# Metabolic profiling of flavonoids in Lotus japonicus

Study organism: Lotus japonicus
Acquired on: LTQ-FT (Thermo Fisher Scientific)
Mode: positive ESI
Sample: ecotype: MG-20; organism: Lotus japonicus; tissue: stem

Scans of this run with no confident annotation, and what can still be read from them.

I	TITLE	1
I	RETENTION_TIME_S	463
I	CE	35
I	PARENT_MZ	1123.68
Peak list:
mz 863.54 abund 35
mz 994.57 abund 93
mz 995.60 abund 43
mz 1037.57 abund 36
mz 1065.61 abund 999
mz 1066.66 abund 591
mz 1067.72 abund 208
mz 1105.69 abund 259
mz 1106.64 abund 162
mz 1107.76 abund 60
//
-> Tentative composition C60H92N8NaO11+. The call may need more than this one scan.
Candidates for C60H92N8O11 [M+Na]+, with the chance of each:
Aureobasidin A, CCC(C)C1NC(=O)C2CCCN2C(=O)C(Cc2ccccc2)N(C)C(=O)C(Cc2ccccc2)NC(=O)C(C(C)C)N(C)C(=O)C(C(C)CC)OC(=O)C(C(C)(C)O)N(C)C(=O)C(CC(C)C)NC(=O)C(C(C)C)N(C)C1=O (0.30)
not listed (0.70)

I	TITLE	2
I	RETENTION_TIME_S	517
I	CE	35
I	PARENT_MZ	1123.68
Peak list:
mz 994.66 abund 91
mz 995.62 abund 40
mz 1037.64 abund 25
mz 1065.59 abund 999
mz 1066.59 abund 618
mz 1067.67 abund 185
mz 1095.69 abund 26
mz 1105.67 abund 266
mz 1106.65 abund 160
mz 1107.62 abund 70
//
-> Tentative composition C60H92N8NaO11+. The call may need more than this one scan.

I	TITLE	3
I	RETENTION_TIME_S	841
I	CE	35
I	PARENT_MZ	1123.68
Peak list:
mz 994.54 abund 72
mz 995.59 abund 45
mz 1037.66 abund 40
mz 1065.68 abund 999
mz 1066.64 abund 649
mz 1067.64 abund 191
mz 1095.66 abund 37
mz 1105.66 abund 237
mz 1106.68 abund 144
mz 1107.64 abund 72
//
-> Tentative composition C60H92N8NaO11+. The call may need more than this one scan.
Candidates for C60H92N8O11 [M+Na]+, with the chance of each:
Aureobasidin A, CCC(C)C1NC(=O)C2CCCN2C(=O)C(Cc2ccccc2)N(C)C(=O)C(Cc2ccccc2)NC(=O)C(C(C)C)N(C)C(=O)C(C(C)CC)OC(=O)C(C(C)(C)O)N(C)C(=O)C(CC(C)C)NC(=O)C(C(C)C)N(C)C1=O (0.40)
not listed (0.60)

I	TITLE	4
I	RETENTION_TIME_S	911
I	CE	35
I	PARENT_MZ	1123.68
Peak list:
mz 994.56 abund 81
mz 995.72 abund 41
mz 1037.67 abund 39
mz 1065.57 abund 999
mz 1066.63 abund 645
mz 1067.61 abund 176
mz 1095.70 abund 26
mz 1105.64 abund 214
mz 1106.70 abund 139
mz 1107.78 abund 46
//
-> Tentative composition C60H92N8NaO11+. The call may need more than this one scan.

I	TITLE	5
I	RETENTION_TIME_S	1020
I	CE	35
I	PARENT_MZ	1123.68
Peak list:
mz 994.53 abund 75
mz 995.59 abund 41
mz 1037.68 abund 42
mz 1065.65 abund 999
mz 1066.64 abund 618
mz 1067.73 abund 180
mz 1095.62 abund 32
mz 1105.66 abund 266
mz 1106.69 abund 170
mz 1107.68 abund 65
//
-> Tentative composition C60H92N8NaO11+. The call may need more than this one scan.

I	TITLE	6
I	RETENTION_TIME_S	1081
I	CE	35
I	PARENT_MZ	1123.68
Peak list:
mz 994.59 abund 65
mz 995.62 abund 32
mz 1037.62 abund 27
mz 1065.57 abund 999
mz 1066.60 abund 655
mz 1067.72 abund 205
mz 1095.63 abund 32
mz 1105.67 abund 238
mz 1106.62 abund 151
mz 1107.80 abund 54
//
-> Tentative composition C60H92N8NaO11+. The call may need more than this one scan.

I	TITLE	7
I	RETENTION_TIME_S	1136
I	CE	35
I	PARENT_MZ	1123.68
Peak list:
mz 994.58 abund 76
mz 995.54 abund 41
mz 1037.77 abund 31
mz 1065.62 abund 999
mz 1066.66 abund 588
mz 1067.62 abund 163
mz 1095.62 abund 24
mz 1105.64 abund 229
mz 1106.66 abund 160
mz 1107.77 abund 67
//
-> Tentative composition C60H92N8NaO11+. The call may need more than this one scan.
Candidates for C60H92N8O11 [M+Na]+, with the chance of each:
Aureobasidin A, CCC(C)C1NC(=O)C2CCCN2C(=O)C(Cc2ccccc2)N(C)C(=O)C(Cc2ccccc2)NC(=O)C(C(C)C)N(C)C(=O)C(C(C)CC)OC(=O)C(C(C)(C)O)N(C)C(=O)C(CC(C)C)NC(=O)C(C(C)C)N(C)C1=O (0.46)
not listed (0.54)

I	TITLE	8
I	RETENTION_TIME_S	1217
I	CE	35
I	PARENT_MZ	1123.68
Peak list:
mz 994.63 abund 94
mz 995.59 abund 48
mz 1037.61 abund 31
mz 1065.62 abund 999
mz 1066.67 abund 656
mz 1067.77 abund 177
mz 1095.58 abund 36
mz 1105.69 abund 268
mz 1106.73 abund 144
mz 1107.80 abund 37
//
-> Tentative composition C60H92N8NaO11+. The call may need more than this one scan.
